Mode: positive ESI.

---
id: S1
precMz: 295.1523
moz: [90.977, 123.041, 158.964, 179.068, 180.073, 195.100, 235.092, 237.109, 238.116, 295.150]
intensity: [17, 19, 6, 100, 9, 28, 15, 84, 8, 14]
label: [null, "C5H8NaO2+", null, "C8H12NaO3+", null, "C9H16NaO3+", null, "C11H18NaO4+ (loss of C3H6O)", null, "precursor"]
Annotation: Best ion formula, uncertain: C14H24NaO5+. Retention 11.5 min.
Ranked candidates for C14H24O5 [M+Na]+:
  1,2-bis[(4S)-2,2-dimethyl-1,3-dioxolan-4-yl]but-3-en-2-ol, C=CC(O)(CC1COC(C)(C)O1)C1COC(C)(C)O1 (16%)
  not listed (84%)

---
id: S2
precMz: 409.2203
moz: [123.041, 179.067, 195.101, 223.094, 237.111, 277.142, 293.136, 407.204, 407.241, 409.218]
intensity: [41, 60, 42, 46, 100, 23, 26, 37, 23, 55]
label: ["C5H8NaO2+", "C8H12NaO3+", "C11H15O3+", "C10H16NaO4+", "C11H18NaO4+", "C14H22NaO4+", "C14H22NaO5+", null, null, "precursor"]
Annotation: Best ion formula, uncertain: C20H34NaO7+. The call may need more than this one scan. Retention 11.3 min.

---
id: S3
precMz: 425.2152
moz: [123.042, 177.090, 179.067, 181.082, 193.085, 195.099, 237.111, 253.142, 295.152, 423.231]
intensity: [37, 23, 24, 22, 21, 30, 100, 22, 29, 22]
label: ["C5H8NaO2+", "C11H13O2+", "C8H12NaO3+", null, "C11H13O3+", "C9H16NaO3+", null, "C14H21O4+", "C14H24NaO5+", null]
Annotation: Likely formula C20H34O8 ([M+Na]+, ion C20H34NaO8+). Retention 10.0 min.

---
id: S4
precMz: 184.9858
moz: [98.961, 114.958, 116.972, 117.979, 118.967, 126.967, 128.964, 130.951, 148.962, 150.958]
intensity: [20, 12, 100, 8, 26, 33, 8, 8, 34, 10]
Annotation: Likely inorganic or metal-containing ion. Retention 12.2 min.

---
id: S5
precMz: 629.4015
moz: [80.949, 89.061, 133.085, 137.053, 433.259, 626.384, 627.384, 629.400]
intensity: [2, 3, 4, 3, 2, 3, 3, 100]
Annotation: Best ion formula, uncertain: C35H58NaO8+. A better scan would help confirm this. Retention 6.5 min.

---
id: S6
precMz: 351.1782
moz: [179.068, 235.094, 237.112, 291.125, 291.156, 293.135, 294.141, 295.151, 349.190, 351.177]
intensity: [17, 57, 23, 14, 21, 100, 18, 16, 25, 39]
label: ["C8H12NaO3+", "C11H16NaO4+", "C13H17O4+", null, "C15H24NaO4+ (loss of C2H4O2)", "C14H22NaO5+ (loss of C3H6O)", null, "C14H24NaO5+ (loss of C3H4O)", null, "precursor"]
Annotation: Likely formula C17H28O6 ([M+Na]+, ion C17H28NaO6+). Retention 10.1 min.

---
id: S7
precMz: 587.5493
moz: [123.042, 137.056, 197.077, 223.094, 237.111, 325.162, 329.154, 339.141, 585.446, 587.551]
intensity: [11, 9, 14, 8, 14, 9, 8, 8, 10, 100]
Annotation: Best ion formula, uncertain: C36H72N2NaO2+. This ion alone may not settle the call. Retention 9.0 min.

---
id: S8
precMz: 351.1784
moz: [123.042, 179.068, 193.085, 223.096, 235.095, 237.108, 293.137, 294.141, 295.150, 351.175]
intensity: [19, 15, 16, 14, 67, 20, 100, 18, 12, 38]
label: ["C5H8NaO2+", "C8H12NaO3+", "C11H13O3+", "C12H15O4+", null, null, "C14H22NaO5+ (loss of C3H6O)", null, null, "precursor"]
Annotation: Likely formula C17H28O6 ([M+Na]+, ion C17H28NaO6+). A better scan would help confirm this. Retention 10.6 min.

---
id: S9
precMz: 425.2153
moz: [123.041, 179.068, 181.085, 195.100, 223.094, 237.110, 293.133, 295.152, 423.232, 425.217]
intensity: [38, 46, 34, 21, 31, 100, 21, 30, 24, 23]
label: ["C5H8NaO2+", "C8H12NaO3+", null, null, "C10H16NaO4+", "C11H18NaO4+", null, "C14H24NaO5+", null, "precursor"]
Annotation: Likely formula C20H34O8 ([M+Na]+, ion C20H34NaO8+). Retention 10.6 min.

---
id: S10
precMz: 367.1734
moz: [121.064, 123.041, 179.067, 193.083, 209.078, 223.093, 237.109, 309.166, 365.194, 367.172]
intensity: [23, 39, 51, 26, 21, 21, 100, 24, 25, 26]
label: [null, "C5H8NaO2+", "C8H12NaO3+", "C9H14NaO3+", "C9H14NaO4+", "C10H16NaO4+", "C11H18NaO4+", "C15H26NaO5+ (loss of C2H2O2)", null, "precursor"]
Annotation: Likely formula C17H28O7 ([M+Na]+, ion C17H28NaO7+). A better scan would help confirm this. Retention 10.5 min.

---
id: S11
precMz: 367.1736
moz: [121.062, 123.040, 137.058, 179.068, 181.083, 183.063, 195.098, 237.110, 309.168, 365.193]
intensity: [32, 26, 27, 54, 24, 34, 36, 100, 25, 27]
label: ["C6H10NaO+", null, "C6H10NaO2+", "C8H12NaO3+", "C8H14NaO3+", "C7H12NaO4+", "C9H16NaO3+", "C11H18NaO4+", "C15H26NaO5+ (loss of C2H2O2)", null]
Annotation: Likely formula C17H28O7 ([M+Na]+, ion C17H28NaO7+). A better scan would help confirm this. Retention 11.5 min.

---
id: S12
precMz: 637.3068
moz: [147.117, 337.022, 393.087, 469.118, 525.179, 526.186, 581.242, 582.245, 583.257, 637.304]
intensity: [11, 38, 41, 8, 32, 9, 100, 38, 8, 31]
label: ["C11H15+", null, "C15H23O8P2+", "C21H27O8P2+", "C25H35O8P2+", null, "C29H43O8P2+ (loss of C4H8)", null, "C29H45O8P2+ (loss of C4H6)", "precursor"]
Annotation: Best ion formula, uncertain: C33H51O8P2+. Retention 8.2 min.
Ranked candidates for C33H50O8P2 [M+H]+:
  CC(C)(C)c1ccc(OP2(=O)OCC3(CO2)COP(=O)(Oc2ccc(C(C)(C)C)cc2C(C)(C)C)OC3)c(C(C)(C)C)c1 (47%)
  not listed (53%)

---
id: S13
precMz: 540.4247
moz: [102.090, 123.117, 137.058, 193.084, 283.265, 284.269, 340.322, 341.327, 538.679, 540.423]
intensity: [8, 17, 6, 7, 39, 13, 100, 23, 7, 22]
label: ["C5H12NO+", "C9H15+", null, null, null, null, "C21H42NO2+", null, null, "precursor"]
Annotation: Likely formula C31H57NO6 ([M+H]+, ion C31H58NO6+). Class: Fatty Acyls. Retention 7.4 min.
Ranked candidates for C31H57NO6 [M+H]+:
  CCCCCCCCCCCCCCCC(=O)OCCN1C(C)(C)CC(OC(=O)CCC(=O)O)CC1(C)C (in silico) (23%)
  not listed (77%)

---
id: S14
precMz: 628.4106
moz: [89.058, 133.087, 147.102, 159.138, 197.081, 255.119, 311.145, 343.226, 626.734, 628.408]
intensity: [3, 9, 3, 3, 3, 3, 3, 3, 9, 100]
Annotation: Small ions: 159.138 C9H19O2+, 147.102 C7H15O3+. No confident formula. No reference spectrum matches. Retention 7.2 min.

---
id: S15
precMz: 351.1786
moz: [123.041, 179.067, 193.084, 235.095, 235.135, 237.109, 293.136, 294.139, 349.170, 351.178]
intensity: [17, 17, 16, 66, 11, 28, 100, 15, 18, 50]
label: ["C5H8NaO2+", null, "C9H14NaO3+", "C11H16NaO4+", null, "C11H18NaO4+", "C14H22NaO5+ (loss of C3H6O)", null, null, null]
Annotation: Likely formula C17H28O6 ([M+Na]+, ion C17H28NaO6+). Retention 11.7 min.

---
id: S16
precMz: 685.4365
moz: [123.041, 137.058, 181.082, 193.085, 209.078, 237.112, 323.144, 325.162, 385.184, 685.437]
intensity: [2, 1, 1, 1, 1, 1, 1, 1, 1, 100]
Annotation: Ion formula C42H63NaO4P+; adduct and structure open. This ion alone may not settle the call. Retention 11.0 min.

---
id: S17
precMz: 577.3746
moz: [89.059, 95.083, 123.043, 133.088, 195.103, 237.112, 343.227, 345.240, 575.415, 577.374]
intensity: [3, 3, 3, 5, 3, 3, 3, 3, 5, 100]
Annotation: Best ion formula, uncertain: C33H53O8+. Retention 7.1 min.

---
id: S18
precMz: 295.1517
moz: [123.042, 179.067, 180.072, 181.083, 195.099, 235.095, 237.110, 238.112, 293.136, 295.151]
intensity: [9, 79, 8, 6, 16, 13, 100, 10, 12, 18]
label: ["C5H8NaO2+", "C8H12NaO3+", null, "C8H14NaO3+", "C9H16NaO3+", null, "C11H18NaO4+ (loss of C3H6O)", null, null, "precursor"]
Annotation: Best ion formula, uncertain: C14H24NaO5+. Retention 10.5 min.
Ranked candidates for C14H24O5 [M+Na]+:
  1,2-bis[(4S)-2,2-dimethyl-1,3-dioxolan-4-yl]but-3-en-2-ol, C=CC(O)(CC1COC(C)(C)O1)C1COC(C)(C)O1 (16%)
  not listed (84%)

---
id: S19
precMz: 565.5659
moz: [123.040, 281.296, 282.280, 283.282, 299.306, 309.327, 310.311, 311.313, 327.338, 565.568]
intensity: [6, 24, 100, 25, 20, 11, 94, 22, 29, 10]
label: [null, null, "C18H36NO+", null, "C18H39N2O+", null, "C20H40NO+", null, "C20H43N2O+", "precursor"]
Annotation: Likely N-[2-(hexadecanoylamino)ethyl]octadecanamide, CCCCCCCCCCCCCCCCCC(=O)NCCNC(=O)CCCCCCCCCCCCCCC or a close isomer (C36H72N2O2, [M+H]+). Retention 9.2 min.
Ranked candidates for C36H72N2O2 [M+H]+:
  N-[2-(hexadecanoylamino)ethyl]octadecanamide, CCCCCCCCCCCCCCCCCC(=O)NCCNC(=O)CCCCCCCCCCCCCCC (72%)
  not listed (28%)

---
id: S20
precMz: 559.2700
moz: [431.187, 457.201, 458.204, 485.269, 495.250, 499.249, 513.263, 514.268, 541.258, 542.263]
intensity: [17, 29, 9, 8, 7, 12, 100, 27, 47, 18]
label: [null, "C29H29O5+", null, "C32H37O4+ (loss of C2H2O3)", null, "C32H35O5+ (loss of C2H4O2)", "C33H37O5+ (loss of CH2O2)", null, "C34H37O6+ (loss of H2O)", null]
Annotation: Best ion formula, uncertain: C34H39O7+. Retention 7.5 min.
Ranked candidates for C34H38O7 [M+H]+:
  CC1(C)CCCC2(C)C3=CC(=O)C(=O)C(=C4C(=O)C5C(C)(C)CCCC5(C)c5cc(O)c(O)cc54)C3=C(O)C(O)=C12 (22%)
  CC(=O)C1=C(O)C2(O)C(=O)C3=C(O)c4c(O)ccc(-c5ccc(C(C)C)cc5)c4CC3(C)CC2(C)C(C(C)C)C1=O (6%)
  not listed (72%)

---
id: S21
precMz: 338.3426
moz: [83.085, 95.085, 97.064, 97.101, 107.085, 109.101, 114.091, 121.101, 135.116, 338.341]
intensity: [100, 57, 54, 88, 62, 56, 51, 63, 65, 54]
label: ["C6H11+", "C7H11+", "C6H9O+", "C7H13+", "C8H11+", "C8H13+", "C6H12NO+", "C9H13+", "C10H15+", "precursor"]
Annotation: Likely formula C22H43NO ([M+H]+, ion C22H44NO+). Class: Fatty Acyls. Retention 9.7 min.

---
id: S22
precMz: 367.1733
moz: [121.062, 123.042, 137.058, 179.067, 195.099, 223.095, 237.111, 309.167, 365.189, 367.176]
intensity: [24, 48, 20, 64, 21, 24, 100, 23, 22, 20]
label: ["C6H10NaO+", "C5H8NaO2+", "C6H10NaO2+", "C8H12NaO3+", "C9H16NaO3+", "C10H16NaO4+", null, "C15H26NaO5+ (loss of C2H2O2)", null, "precursor"]
Annotation: Likely formula C17H28O7 ([M+Na]+, ion C17H28NaO7+). A better scan would help confirm this. Retention 11.0 min.

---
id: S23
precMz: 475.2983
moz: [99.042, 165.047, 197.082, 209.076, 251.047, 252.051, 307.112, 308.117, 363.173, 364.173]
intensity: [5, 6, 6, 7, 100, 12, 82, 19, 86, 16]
label: [null, null, null, null, "C12H12O4P+", null, null, null, "C20H28O4P+", null]
Annotation: Likely formula C28H43O4P ([M+H]+, ion C28H44O4P+). Retention 8.1 min.
Ranked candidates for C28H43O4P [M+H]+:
  bis(2,4-ditert-butylphenyl) hydrogen phosphate, CC(C)(C)c1ccc(OP(=O)(O)Oc2ccc(C(C)(C)C)cc2C(C)(C)C)c(C(C)(C)C)c1 (30%)
  bis(2,6-ditert-butylphenyl) hydrogen phosphate, CC(C)(C)c1cccc(C(C)(C)C)c1OP(=O)(O)Oc1c(C(C)(C)C)cccc1C(C)(C)C (7%)
  CC(C)(C)CC(C)(C)c1ccc(OP(=O)(O)Oc2ccc(C(C)(C)CC(C)(C)C)cc2)cc1 (4%)
  bis(3,5-ditert-butylphenyl) hydrogen phosphate, CC(C)(C)c1cc(OP(=O)(O)Oc2cc(C(C)(C)C)cc(C(C)(C)C)c2)cc(C(C)(C)C)c1 (3%)
  not listed (56%)

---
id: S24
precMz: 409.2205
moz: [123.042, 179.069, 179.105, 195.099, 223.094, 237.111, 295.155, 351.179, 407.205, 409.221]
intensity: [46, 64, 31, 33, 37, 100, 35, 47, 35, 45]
label: ["C5H8NaO2+", "C8H12NaO3+", null, "C9H16NaO3+", "C10H16NaO4+", null, "C16H23O5+", "C17H28NaO6+ (loss of C3H6O)", null, "precursor"]
Annotation: Best ion formula, uncertain: C20H34NaO7+. The call may need more than this one scan. Retention 11.8 min.

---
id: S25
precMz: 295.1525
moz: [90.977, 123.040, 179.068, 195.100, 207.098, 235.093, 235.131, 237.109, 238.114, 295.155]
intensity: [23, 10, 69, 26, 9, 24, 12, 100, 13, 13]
label: [null, null, "C8H12NaO3+", "C9H16NaO3+", "C10H16NaO3+ (loss of C4H8O2)", null, "C12H20NaO3+ (loss of C2H4O2)", "C11H18NaO4+ (loss of C3H6O)", null, null]
Annotation: Best ion formula, uncertain: C14H24NaO5+. Retention 12.1 min.
Ranked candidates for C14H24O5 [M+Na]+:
  1,2-bis[(4S)-2,2-dimethyl-1,3-dioxolan-4-yl]but-3-en-2-ol, C=CC(O)(CC1COC(C)(C)O1)C1COC(C)(C)O1 (16%)
  not listed (84%)

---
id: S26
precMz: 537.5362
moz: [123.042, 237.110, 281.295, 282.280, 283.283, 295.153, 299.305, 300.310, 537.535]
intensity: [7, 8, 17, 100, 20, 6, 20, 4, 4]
label: [null, null, "C18H37N2+", "C18H36NO+", null, null, "C18H39N2O+", null, "precursor"]
Annotation: Likely formula C34H68N2O2 ([M+H]+, ion C34H69N2O2+). A better scan would help confirm this. Retention 11.2 min.
Ranked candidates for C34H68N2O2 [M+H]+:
  N-[2-(hexadecanoylamino)ethyl]hexadecanamide, CCCCCCCCCCCCCCCC(=O)NCCNC(=O)CCCCCCCCCCCCCCC (44%)
  not listed (56%)

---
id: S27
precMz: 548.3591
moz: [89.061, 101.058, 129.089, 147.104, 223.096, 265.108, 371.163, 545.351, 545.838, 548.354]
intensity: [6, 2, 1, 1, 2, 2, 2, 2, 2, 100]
label: ["C4H9O2+", null, null, null, "C12H15O4+", null, null, null, null, "precursor"]
Annotation: Best ion formula, uncertain: C24H55NO10P+. A better scan would help confirm this. Retention 6.8 min.

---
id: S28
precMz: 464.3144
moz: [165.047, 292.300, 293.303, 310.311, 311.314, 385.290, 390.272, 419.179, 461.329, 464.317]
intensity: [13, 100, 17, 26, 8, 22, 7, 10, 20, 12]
label: [null, "C20H38N+", null, "C20H40NO+", null, null, null, null, null, "precursor"]
Annotation: Probably LPE O-18:2, C23H46NO6P, as [M+H]+. A better scan would help confirm this. Retention 6.8 min.

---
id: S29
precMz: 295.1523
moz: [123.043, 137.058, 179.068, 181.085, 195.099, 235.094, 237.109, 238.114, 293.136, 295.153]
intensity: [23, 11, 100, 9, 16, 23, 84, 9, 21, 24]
label: [null, null, "C8H12NaO3+", "C10H13O3+", "C9H16NaO3+", "C11H16NaO4+ (loss of C3H8O)", "C11H18NaO4+ (loss of C3H6O)", null, null, "precursor"]
Annotation: Best ion formula, uncertain: C14H24NaO5+. Retention 9.9 min.
Ranked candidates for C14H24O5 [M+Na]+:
  1,2-bis[(4S)-2,2-dimethyl-1,3-dioxolan-4-yl]but-3-en-2-ol, C=CC(O)(CC1COC(C)(C)O1)C1COC(C)(C)O1 (16%)
  not listed (84%)

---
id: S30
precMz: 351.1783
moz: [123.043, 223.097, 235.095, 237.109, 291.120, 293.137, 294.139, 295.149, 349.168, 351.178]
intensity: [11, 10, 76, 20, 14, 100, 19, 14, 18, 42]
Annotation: Likely formula C17H28O6 ([M+Na]+, ion C17H28NaO6+). Retention 11.2 min.

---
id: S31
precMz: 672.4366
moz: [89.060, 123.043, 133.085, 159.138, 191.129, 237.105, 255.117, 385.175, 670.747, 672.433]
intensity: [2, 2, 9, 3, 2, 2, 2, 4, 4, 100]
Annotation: Small ions: 159.138 C9H19O2+, 89.060 C4H9O2+. No confident formula. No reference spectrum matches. Retention 7.1 min.

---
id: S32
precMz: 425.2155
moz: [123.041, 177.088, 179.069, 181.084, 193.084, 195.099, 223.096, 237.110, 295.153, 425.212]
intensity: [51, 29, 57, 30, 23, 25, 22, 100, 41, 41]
label: ["C5H8NaO2+", "C9H14NaO2+", "C10H11O3+", "C8H14NaO3+", null, "C9H16NaO3+", "C12H15O4+", "C11H18NaO4+", null, "precursor"]
Annotation: Likely formula C20H34O8 ([M+Na]+, ion C20H34NaO8+). Retention 11.1 min.

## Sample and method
Organism: Ceratotherium simum simum
Instrument: maXis
Study design: Serum metabolomes of three rhinoceros species (black, greater one-horned, southern white) were profiled by untargeted LC-MS/MS. Serum was analysed undigested and after in vitro digestion, with blanks, pools and standards as controls.
Preparation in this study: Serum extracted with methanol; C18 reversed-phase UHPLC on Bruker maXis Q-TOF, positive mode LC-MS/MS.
Treatment: digested
Material: serum
Extract: methanol
Project: SD Zoo - Rhino serum - 2020
MassIVE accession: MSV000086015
